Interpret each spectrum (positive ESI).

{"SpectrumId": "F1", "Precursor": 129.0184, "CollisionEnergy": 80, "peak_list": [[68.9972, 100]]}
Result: Ion C5H5O4+, likely [M+H]+ of C5H4O4; structure open. Confidence 0.86.
Peak formulas, by exact mass: 68.9972 C3HO2+

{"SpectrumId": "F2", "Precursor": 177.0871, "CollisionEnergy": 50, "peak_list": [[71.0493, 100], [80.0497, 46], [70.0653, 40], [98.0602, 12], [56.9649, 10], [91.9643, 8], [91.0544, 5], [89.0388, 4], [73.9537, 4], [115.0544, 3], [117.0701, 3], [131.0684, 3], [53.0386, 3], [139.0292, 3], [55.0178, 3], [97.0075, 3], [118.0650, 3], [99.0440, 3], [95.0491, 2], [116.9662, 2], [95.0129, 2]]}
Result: Ion C6H13N2O4+, likely [M+H]+ of C6H12N2O4; structure open. Confidence 0.81.
Peak formulas, by exact mass: 98.0602 C5H8NO+; 80.0497 C5H6N+; 71.0493 C4H7O+; 70.0653 C4H8N+

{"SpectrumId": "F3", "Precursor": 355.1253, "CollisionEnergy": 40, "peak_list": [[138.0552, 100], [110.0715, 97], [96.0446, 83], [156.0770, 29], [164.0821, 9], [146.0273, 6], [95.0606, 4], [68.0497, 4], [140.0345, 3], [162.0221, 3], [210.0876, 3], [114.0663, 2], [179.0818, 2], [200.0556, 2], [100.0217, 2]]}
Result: Tentative formulas, best first: C14H19N4O7+ (89% of fragment height). Top candidate: [M+H]+ of C14H18N4O7. Assuming C14H19N4O7+: assigned ions: 164.0821 C8H10N3O+, 156.0770 C6H10N3O2+, 138.0552 C7H8NO2+, 110.0715 C5H8N3+, 96.0446 C5H6NO+. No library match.

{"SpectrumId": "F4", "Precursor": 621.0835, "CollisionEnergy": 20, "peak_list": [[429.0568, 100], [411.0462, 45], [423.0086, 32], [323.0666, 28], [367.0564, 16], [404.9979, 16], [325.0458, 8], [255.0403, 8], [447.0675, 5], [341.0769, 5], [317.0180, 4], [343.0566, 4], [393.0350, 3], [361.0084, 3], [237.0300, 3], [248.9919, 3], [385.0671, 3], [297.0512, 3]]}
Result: Tentative formulas, best first: C25H21N2O17+ (95% of fragment height). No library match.

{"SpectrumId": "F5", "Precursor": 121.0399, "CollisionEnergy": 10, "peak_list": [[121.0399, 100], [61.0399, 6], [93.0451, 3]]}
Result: Ion C6H5N2O+, likely [M+H]+ of C6H4N2O; structure open.

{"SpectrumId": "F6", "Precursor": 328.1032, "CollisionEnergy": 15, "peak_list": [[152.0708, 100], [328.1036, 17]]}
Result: [M+H]+ of C14H17NO8; a weak lead is Acetaminophen glucuronide, CC(=O)Nc1ccc(OC2OC(C(=O)O)C(O)C(O)C2O)cc1 or something close to it. Likely class: Organooxygen compounds. This scan alone may not settle the call. Confidence 0.61.
Peak formulas, by exact mass: 328.1036 C14H18NO8+ precursor; 152.0708 C8H10NO2+
Ranked candidates for C14H17NO8 [M+H]+: Acetaminophen glucuronide, CC(=O)Nc1ccc(OC2OC(C(=O)O)C(O)C(O)C2O)cc1, p=0.41; CC(=O)Nc1cccc(OC2OC(C(=O)O)C(O)C(O)C2O)c1 (in silico), p=0.03; not listed, p=0.56

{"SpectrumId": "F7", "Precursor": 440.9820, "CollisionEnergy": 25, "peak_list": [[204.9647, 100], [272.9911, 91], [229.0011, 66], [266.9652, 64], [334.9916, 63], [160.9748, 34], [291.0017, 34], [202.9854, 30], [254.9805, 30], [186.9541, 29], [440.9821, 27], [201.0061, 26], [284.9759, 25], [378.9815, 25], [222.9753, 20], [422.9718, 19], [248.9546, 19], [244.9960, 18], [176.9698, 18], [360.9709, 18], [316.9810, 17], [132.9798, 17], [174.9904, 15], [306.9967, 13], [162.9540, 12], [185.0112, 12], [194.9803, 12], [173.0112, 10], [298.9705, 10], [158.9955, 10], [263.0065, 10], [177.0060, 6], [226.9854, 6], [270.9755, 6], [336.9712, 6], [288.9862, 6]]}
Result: Likely inorganic or metal-containing ion. Confidence 0.80.

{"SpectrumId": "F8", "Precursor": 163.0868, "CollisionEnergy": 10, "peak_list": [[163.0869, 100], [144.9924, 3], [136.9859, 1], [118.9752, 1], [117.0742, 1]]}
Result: Ion formula probably C9H11N2O+. This scan alone may not settle the call.

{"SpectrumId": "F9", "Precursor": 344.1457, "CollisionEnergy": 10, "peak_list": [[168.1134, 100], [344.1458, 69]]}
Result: Ion formula probably C14H22N3O7+. Confidence 0.85.
Peak formulas, by exact mass: 344.1458 C14H22N3O7+ precursor; 168.1134 C8H14N3O+

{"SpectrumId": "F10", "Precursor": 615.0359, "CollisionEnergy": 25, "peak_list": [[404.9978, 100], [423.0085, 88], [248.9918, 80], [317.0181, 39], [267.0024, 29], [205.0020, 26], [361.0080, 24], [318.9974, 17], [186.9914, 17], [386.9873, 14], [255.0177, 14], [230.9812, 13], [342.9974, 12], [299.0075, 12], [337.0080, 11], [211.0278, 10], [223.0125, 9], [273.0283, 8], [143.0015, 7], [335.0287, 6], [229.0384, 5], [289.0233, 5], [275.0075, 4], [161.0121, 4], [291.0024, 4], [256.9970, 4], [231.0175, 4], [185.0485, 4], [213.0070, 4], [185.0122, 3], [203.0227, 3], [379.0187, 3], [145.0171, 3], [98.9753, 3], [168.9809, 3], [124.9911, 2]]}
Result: Tentative formulas, best first: C16H23O23S+ (97% of fragment height). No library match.

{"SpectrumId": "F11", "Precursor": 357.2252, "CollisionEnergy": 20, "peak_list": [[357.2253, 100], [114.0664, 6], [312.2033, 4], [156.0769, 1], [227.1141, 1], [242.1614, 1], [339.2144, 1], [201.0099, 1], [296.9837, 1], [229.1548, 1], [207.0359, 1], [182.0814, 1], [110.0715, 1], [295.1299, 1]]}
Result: Precursor loses H2O to 339.2144, CH3NO to 312.2033. Tentative formulas, best first: C15H29N6O4+ (76% of fragment height). Top candidate: [M+H]+ of C15H28N6O4. Assuming C15H29N6O4+: peaks explained: 339.2144 C15H27N6O3+, 312.2033 C14H26N5O3+, 242.1614 C10H20N5O2+, 229.1548 C11H21N2O3+, 227.1141 C9H15N4O3+, 182.0814 C9H12NO3+, 156.0769 C6H10N3O2+, 114.0664 C4H8N3O+, 110.0715 C5H8N3+. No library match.

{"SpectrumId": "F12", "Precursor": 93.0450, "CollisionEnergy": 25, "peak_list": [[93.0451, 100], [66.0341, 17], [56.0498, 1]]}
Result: Composition C5H5N2+; not identified further. Confidence 0.98.
Peak formulas, by exact mass: 93.0451 C5H5N2+ precursor; 66.0341 C4H4N+

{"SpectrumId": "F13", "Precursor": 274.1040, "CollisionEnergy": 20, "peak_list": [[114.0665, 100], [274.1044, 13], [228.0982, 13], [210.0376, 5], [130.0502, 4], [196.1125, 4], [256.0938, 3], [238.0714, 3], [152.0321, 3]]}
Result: Precursor loses CH2O2 to 228.0982. Tentative formulas, best first: C10H16N3O6+ (74% of fragment height). Top candidate: [M+H]+ of C10H15N3O6. Assuming C10H16N3O6+: fragment formulas: 228.0982 C9H14N3O4+, 114.0665 C4H8N3O+. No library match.

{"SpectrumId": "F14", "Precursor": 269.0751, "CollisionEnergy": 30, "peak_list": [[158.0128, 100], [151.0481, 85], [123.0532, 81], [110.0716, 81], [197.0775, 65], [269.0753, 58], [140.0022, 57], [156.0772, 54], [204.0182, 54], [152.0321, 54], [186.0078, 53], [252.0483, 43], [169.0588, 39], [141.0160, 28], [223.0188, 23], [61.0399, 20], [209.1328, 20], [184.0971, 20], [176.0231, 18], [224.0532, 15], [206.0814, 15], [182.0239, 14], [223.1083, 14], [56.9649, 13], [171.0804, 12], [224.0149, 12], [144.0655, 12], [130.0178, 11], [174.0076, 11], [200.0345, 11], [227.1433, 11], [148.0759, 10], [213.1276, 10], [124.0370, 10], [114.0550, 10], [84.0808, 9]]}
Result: Precursor loses NH3 to 252.0483, CH3NO to 224.0532. Low-mass fragments fit 144.0655 C6H10NO3+, 114.0550 C5H8NO2+, 110.0716 C5H8N3+, 84.0808 C5H10N+. Often a marker: 110.0716 (histidine immonium); isomers are possible. Formula: undetermined. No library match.

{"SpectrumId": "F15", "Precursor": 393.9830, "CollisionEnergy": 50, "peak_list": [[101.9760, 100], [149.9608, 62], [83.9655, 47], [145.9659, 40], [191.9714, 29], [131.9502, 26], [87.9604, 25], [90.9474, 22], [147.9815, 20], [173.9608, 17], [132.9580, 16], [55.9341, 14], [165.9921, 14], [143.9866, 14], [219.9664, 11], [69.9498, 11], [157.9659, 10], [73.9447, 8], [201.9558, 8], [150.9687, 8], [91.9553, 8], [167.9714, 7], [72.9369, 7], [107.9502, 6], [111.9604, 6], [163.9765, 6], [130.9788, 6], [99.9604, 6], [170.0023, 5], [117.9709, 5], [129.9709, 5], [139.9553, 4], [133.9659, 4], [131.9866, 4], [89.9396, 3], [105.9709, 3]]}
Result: Likely inorganic or metal-containing ion. Confidence 0.80.

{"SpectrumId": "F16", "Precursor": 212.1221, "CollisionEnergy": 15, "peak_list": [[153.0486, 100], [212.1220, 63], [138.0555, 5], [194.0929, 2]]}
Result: [M+H]+ of C10H17N3S; best candidate, uncertain: Pramipexole, CCCNC1CCc2nc(N)sc2C1. Confidence 0.64.
Peak formulas, by exact mass: 212.1220 C10H18N3S+ precursor; 153.0486 C7H9N2S+
Ranked candidates for C10H17N3S [M+H]+: Pramipexole, CCCNC1CCc2nc(N)sc2C1, p=0.64; CCN(C)C1CCc2nc(N)sc2C1 (in silico), p=0.03; not listed, p=0.33

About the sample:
Source given for the study: Homo sapiens
Dataset: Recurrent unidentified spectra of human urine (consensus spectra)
